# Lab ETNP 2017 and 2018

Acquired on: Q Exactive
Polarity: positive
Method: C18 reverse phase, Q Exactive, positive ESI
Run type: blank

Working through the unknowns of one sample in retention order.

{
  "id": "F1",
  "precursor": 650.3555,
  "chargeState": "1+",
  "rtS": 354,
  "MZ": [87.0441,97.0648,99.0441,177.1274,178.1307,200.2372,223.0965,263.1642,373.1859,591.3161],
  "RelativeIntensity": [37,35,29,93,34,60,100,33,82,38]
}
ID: Candidate ion formulas, none certain: C34H52NO11+, score 0.12. By mass alone: 99.0441 C5H7O2+, 97.0648 C6H9O+, 87.0441 C4H7O2+.

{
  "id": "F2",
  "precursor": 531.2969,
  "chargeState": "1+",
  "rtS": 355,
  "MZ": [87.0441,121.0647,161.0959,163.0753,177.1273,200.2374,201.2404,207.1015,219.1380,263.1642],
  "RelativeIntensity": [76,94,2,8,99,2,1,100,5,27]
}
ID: [M+H]+ of C30H42O8, probably Cc1cc(CCC(=O)OCCOCCOCCOC(=O)CCc2cc(C)c(O)c(C(C)(C)C)c2)ccc1O. Likely class: Benzene and substituted derivatives. (p = 0.72).
Peaks:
  263.1642 C16H23O3+ from *CCOC(=O)CCc1cc(C)c(O)c(C(C)(C)C)c1
  219.1380 C14H19O2+ from *C(=O)CCc1cc(C)c(O)c(C(C)(C)C)c1
  207.1015 C12H15O3+ from *CCOC(=O)CCc1ccc(O)c(C)c1
  177.1273 C12H17O+ from *Cc1cc(C)c(O)c(C(C)(C)C)c1
  163.0753 C10H11O2+ from *C(=O)CCc1ccc(O)c(C)c1
  121.0647 C8H9O+ from *Cc1ccc(O)c(C)c1
  87.0441 C4H7O2+
Possible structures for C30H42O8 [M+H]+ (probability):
  Cc1cc(CCC(=O)OCCOCCOCCOC(=O)CCc2cc(C)c(O)c(C(C)(C)C)c2)ccc1O (72%)
  something else (28%)

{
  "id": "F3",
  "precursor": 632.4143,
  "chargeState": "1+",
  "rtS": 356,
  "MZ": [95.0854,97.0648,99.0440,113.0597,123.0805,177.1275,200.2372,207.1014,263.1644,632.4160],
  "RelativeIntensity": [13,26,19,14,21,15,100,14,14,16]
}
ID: Candidate ion formulas, none certain: C36H58NO8+, score 0.33. By mass alone: 113.0597 C6H9O2+, 99.0440 C5H7O2+, 97.0648 C6H9O+, 95.0854 C7H11+.

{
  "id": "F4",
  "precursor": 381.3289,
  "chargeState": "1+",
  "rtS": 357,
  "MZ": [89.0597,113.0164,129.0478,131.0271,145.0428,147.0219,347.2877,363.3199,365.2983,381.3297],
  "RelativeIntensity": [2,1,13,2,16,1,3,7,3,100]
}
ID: By mass alone: 89.0597 C4H9O2+.

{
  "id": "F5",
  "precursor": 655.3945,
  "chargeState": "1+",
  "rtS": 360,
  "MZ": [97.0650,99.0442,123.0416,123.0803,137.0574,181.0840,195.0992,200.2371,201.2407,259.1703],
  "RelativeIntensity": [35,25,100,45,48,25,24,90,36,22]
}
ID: By mass alone: 99.0442 C5H7O2+, 97.0650 C6H9O+.

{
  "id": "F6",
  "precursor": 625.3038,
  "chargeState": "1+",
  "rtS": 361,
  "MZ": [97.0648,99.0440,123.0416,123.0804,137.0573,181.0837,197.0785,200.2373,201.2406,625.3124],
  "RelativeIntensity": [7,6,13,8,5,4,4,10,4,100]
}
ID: By mass alone: 99.0440 C5H7O2+, 97.0648 C6H9O+.

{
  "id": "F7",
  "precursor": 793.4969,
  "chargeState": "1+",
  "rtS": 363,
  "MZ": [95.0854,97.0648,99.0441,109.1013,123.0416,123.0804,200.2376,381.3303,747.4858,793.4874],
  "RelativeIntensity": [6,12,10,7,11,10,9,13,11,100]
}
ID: By mass alone: 109.1013 C8H13+, 99.0441 C5H7O2+, 97.0648 C6H9O+, 95.0854 C7H11+.

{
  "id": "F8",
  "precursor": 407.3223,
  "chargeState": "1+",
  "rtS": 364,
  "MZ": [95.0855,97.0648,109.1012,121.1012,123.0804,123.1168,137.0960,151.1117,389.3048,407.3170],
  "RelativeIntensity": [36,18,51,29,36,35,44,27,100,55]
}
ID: By mass alone: 151.1117 C10H15O+, 109.1012 C8H13+, 97.0648 C6H9O+, 95.0855 C7H11+.

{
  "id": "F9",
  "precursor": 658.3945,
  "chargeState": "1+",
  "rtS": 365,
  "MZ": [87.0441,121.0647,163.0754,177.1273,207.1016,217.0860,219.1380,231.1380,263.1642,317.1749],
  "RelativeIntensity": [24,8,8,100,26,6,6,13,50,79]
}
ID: Best ion formula, uncertain: C37H56NO9+. (p = 0.66).
Peaks:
  317.1749 C19H25O4+
  263.1642 C16H23O3+
  231.1380 C15H19O2+
  219.1380 C14H19O2+
  217.0860 C13H13O3+
  207.1016 C12H15O3+
  177.1273 C12H17O+
  163.0754 C10H11O2+
  121.0647 C8H9O+
  87.0441 C4H7O2+

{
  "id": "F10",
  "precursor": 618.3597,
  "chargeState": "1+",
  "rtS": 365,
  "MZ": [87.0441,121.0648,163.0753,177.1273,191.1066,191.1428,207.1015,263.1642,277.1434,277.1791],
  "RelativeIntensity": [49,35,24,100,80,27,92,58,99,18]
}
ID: Candidate ion formulas, none certain: C27H57NO12P+, score 0.15. By mass alone: 121.0648 C8H9O+, 87.0441 C4H7O2+.

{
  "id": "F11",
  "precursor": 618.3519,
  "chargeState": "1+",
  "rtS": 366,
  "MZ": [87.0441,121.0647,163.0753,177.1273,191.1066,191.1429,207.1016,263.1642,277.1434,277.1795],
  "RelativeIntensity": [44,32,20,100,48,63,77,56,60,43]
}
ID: By mass alone: 121.0647 C8H9O+, 87.0441 C4H7O2+.

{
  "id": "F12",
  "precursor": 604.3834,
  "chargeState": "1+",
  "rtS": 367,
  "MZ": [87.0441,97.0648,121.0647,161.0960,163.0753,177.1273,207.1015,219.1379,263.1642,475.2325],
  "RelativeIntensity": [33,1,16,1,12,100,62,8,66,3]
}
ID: [M+NH4]+ of C34H50O8, probably Cc1cc(CCC(=O)OCCOCCOCCOC(=O)CCc2cc(C)c(O)c(C(C)(C)C)c2)cc(C(C)(C)C)c1O. Likely class: Benzene and substituted derivatives. (p = 0.72).
Peaks:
  263.1642 C16H23O3+ from *CCOC(=O)CCc1cc(C)c(O)c(C(C)(C)C)c1
  219.1379 C14H19O2+ from *C(=O)CCc1cc(C)c(O)c(C(C)(C)C)c1
  207.1015 C12H15O3+
  177.1273 C12H17O+ from *Cc1cc(C)c(O)c(C(C)(C)C)c1
  163.0753 C10H11O2+
  121.0647 C8H9O+
  87.0441 C4H7O2+
Possible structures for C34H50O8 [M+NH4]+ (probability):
  Cc1cc(CCC(=O)OCCOCCOCCOC(=O)CCc2cc(C)c(O)c(C(C)(C)C)c2)cc(C(C)(C)C)c1O (72%)
  something else (28%)

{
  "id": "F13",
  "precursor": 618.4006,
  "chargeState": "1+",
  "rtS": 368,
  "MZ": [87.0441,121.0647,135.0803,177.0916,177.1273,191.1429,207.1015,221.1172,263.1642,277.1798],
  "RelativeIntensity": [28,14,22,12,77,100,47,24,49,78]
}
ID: Likely formula C35H52O8 ([M+NH4]+, ion C35H56NO8+). Likely class: Benzene and substituted derivatives. (p = 0.94).
Peaks:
  277.1798 C17H25O3+
  263.1642 C16H23O3+
  221.1172 C13H17O3+
  207.1015 C12H15O3+
  191.1429 C13H19O+
  177.1273 C12H17O+
  177.0916 C11H13O2+
  135.0803 C9H11O+
  121.0647 C8H9O+
  87.0441 C4H7O2+
Possible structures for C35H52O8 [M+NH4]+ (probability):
  COc1c(C)cc(CCC(=O)OCCOCCOCCOC(=O)CCc2cc(C)c(O)c(C(C)(C)C)c2)cc1C(C)(C)C (6%)
  CCC(C)(C)c1cc(CCC(=O)OCCOCCOCCOC(=O)CCc2cc(C)c(O)c(C(C)(C)C)c2)cc(C)c1O (in silico) (5%)
  Cc1cc(CCC(=O)OCCOCCOCCOC(=O)CCc2cc(C(C)(C)C)c(O)c(C)c2C)cc(C(C)(C)C)c1O (in silico) (3%)
  something else (86%)

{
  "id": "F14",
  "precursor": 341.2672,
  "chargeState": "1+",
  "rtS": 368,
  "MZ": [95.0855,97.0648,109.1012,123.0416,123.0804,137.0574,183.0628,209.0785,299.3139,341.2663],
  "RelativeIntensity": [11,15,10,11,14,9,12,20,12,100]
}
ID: By mass alone: 109.1012 C8H13+, 97.0648 C6H9O+, 95.0855 C7H11+.

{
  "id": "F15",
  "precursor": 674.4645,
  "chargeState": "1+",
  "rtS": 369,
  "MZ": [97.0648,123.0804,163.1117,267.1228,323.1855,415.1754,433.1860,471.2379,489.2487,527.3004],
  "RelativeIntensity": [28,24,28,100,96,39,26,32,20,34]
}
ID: [M+NH4]+ of C39H60O8, probably CC(C)(C)c1cc(CCC(=O)OCC(CO)(CO)COC(=O)CCc2cc(C(C)(C)C)c(O)c(C(C)(C)C)c2)cc(C(C)(C)C)c1O. Likely class: Benzene and substituted derivatives. (p = 0.73).
Peaks:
  489.2487 C27H37O8+
  433.1860 C23H29O8+
  323.1855 C18H27O5+
  267.1228 C14H19O5+
  163.1117 C11H15O+
  97.0648 C6H9O+
Possible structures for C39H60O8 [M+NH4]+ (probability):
  CC(C)(C)c1cc(CCC(=O)OCC(CO)(CO)COC(=O)CCc2cc(C(C)(C)C)c(O)c(C(C)(C)C)c2)cc(C(C)(C)C)c1O (73%)
  something else (27%)

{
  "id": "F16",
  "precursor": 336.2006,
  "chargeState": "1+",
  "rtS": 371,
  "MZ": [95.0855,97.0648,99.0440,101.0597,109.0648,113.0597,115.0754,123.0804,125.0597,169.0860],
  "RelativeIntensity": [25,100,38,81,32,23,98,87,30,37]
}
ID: Likely formula C15H26O7 ([M+NH4]+, ion C15H30NO7+). (p = 0.88).
Peaks:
  115.0754 C6H11O2+
  113.0597 C6H9O2+
  109.0648 C7H9O+
  101.0597 C5H9O2+
  99.0440 C5H7O2+
  97.0648 C6H9O+
  95.0855 C7H11+

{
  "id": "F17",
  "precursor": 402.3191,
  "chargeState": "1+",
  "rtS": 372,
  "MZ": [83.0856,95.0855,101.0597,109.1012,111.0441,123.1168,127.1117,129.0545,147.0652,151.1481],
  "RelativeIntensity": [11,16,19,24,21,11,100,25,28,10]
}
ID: Likely formula C22H40O5 ([M+NH4]+, ion C22H44NO5+). (p = 0.84).
Peaks:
  151.1481 C11H19+
  147.0652 C6H11O4+
  129.0545 C6H9O3+
  127.1117 C8H15O+
  111.0441 C6H7O2+
  109.1012 C8H13+
  101.0597 C5H9O2+
  95.0855 C7H11+
  83.0856 C6H11+

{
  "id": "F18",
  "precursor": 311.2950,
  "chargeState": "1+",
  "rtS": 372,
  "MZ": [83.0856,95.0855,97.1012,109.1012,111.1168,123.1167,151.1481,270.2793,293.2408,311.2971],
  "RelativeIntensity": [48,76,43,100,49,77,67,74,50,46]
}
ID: Likely formula C20H38O2 ([M+H]+, ion C20H39O2+). (p = 0.83).
Peaks:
  311.2971 C20H39O2+ (precursor)
  151.1481 C11H19+
  111.1168 C8H15+
  109.1012 C8H13+
  97.1012 C7H13+
  95.0855 C7H11+
  83.0856 C6H11+

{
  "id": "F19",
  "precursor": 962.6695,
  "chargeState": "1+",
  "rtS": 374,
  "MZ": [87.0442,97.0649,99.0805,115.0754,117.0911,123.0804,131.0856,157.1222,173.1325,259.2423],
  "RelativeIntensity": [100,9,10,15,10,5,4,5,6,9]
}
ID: By mass alone: 173.1325 C13H17+, 117.0911 C6H13O2+, 115.0754 C6H11O2+, 99.0805 C6H11O+, 97.0649 C6H9O+, 87.0442 C4H7O2+.

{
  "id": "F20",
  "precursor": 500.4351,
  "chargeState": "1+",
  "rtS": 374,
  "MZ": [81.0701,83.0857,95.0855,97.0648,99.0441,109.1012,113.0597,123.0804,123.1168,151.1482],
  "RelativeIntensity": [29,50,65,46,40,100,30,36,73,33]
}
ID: By mass alone: 151.1482 C11H19+, 113.0597 C6H9O2+, 109.1012 C8H13+, 99.0441 C5H7O2+, 97.0648 C6H9O+, 95.0855 C7H11+, 83.0857 C6H11+, 81.0701 C6H9+.

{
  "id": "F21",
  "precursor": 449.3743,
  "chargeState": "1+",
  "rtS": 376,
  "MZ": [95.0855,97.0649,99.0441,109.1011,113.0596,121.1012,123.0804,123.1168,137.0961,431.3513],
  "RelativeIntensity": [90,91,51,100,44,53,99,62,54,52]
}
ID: By mass alone: 113.0596 C6H9O2+, 109.1011 C8H13+, 99.0441 C5H7O2+, 97.0649 C6H9O+, 95.0855 C7H11+.

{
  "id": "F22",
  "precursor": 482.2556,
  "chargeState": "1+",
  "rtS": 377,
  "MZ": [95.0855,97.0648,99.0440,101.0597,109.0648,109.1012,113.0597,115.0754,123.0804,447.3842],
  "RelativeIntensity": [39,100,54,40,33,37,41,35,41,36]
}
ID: Candidate ion formulas, none certain: C28H36NO6+, score 0.12. By mass alone: 115.0754 C6H11O2+, 113.0597 C6H9O2+, 109.1012 C8H13+, 109.0648 C7H9O+, 101.0597 C5H9O2+, 99.0440 C5H7O2+, 97.0648 C6H9O+, 95.0855 C7H11+.

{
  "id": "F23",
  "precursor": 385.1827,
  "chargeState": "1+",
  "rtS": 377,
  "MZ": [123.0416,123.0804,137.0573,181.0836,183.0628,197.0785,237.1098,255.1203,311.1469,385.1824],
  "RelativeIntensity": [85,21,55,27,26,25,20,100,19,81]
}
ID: Best ion formula, uncertain: C17H30NaO8+. This ion alone may not settle the call. (p = 0.59).
Peaks:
  385.1824 C17H30NaO8+ (precursor)
  311.1469 C14H24NaO6+
  255.1203 C11H20NaO5+
  237.1098 C11H18NaO4+
  197.0785 C8H14NaO4+
  183.0628 C7H12NaO4+
  181.0836 C8H14NaO3+
  137.0573 C6H10NaO2+
  123.0416 C5H8NaO2+

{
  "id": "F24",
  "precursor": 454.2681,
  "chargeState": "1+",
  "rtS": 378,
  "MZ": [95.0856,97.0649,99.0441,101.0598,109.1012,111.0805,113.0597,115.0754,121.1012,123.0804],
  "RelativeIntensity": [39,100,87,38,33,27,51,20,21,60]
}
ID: By mass alone: 115.0754 C6H11O2+, 113.0597 C6H9O2+, 111.0805 C7H11O+, 109.1012 C8H13+, 101.0598 C5H9O2+, 99.0441 C5H7O2+, 97.0649 C6H9O+, 95.0856 C7H11+.

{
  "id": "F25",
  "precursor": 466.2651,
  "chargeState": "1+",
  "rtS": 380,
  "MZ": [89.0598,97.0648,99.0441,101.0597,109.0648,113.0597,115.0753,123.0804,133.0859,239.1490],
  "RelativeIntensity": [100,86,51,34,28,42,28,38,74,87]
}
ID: Likely formula C21H36O10 ([M+NH4]+, ion C21H40NO10+). A better scan would help confirm this. (p = 0.84).
Peaks:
  239.1490 C10H23O6+
  133.0859 C6H13O3+
  115.0753 C6H11O2+
  113.0597 C6H9O2+
  109.0648 C7H9O+
  101.0597 C5H9O2+
  99.0441 C5H7O2+
  97.0648 C6H9O+
  89.0598 C4H9O2+

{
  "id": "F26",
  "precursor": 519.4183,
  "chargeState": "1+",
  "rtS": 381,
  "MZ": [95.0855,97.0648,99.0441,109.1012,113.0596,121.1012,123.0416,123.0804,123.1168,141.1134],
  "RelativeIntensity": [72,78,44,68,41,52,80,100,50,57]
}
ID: By mass alone: 141.1134 C6H13N4+, 113.0596 C6H9O2+, 109.1012 C8H13+, 99.0441 C5H7O2+, 97.0648 C6H9O+, 95.0855 C7H11+.

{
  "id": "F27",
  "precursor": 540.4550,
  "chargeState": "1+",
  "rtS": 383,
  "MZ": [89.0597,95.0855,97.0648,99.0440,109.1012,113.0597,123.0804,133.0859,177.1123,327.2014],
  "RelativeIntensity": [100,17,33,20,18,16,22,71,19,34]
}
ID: By mass alone: 133.0859 C6H13O3+, 113.0597 C6H9O2+, 109.1012 C8H13+, 99.0440 C5H7O2+, 97.0648 C6H9O+, 95.0855 C7H11+, 89.0597 C4H9O2+. Often a marker: 133.0859 (polyethylene glycol unit), 89.0597 (polyethylene glycol unit); isomers are possible.

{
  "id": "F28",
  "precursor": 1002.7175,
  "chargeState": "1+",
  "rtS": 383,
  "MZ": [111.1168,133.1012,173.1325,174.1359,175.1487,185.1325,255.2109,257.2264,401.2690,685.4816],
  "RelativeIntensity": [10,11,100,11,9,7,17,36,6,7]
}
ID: By mass alone: 173.1325 C13H17+, 133.1012 C10H13+, 111.1168 C8H15+.

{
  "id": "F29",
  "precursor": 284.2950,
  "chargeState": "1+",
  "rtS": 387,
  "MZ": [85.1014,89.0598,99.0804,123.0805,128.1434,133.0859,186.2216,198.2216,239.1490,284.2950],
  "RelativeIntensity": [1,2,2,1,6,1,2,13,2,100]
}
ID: Likely formula C18H37NO ([M+H]+, ion C18H38NO+). (p = 0.86).
Peaks:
  284.2950 C18H38NO+ (precursor)
  198.2216 C13H28N+
  186.2216 C12H28N+
  128.1434 C8H18N+
  99.0804 C6H11O+
  85.1014 C6H13+

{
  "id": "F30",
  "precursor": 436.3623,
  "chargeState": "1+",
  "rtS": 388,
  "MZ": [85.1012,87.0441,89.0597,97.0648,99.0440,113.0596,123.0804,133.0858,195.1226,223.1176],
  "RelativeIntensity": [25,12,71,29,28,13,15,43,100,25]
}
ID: Candidate ion formulas, none certain: C23H50NO6+, score 0.57. Top candidate: [M+NH4]+ of C23H46O6. Under C23H50NO6+: fragments: 223.1176 C9H19O6+, 195.1226 C8H19O5+, 113.0596 C6H9O2+, 99.0440 C5H7O2+, 97.0648 C6H9O+, 87.0441 C4H7O2+, 85.1012 C6H13+.

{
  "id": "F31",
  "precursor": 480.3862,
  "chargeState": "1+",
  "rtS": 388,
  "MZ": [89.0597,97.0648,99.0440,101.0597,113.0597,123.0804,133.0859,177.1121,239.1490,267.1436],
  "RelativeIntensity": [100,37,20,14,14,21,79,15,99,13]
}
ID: By mass alone: 133.0859 C6H13O3+, 113.0597 C6H9O2+, 101.0597 C5H9O2+, 99.0440 C5H7O2+, 97.0648 C6H9O+, 89.0597 C4H9O2+. Often a marker: 133.0859 (polyethylene glycol unit), 89.0597 (polyethylene glycol unit); isomers are possible.

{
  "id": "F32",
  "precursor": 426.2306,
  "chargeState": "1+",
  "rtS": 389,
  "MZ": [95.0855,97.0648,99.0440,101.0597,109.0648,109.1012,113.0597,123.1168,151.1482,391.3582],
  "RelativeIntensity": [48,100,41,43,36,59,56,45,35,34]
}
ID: Candidate ion formulas, none certain: C22H36NO5S+, score 0.75. Under C22H36NO5S+: peaks explained: 151.1482 C11H19+, 113.0597 C6H9O2+, 109.1012 C8H13+, 109.0648 C7H9O+, 101.0597 C5H9O2+, 99.0440 C5H7O2+, 97.0648 C6H9O+, 95.0855 C7H11+.

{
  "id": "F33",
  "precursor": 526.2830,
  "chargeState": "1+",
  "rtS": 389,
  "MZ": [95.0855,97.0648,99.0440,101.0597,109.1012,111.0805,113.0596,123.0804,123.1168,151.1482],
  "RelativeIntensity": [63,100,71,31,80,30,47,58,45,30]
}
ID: Candidate ion formulas, none certain: C27H44NO7S+, score 0.81. Under C27H44NO7S+: main product ions: 151.1482 C11H19+, 113.0596 C6H9O2+, 111.0805 C7H11O+, 109.1012 C8H13+, 101.0597 C5H9O2+, 99.0440 C5H7O2+, 97.0648 C6H9O+, 95.0855 C7H11+.

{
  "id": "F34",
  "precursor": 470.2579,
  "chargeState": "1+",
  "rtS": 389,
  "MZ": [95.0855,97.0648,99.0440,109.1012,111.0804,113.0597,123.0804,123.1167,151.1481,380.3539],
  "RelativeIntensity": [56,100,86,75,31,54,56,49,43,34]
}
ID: Candidate ion formulas, none certain: C20H40NO11+, score 0.22. By mass alone: 151.1481 C11H19+, 113.0597 C6H9O2+, 111.0804 C7H11O+, 109.1012 C8H13+, 99.0440 C5H7O2+, 97.0648 C6H9O+, 95.0855 C7H11+.
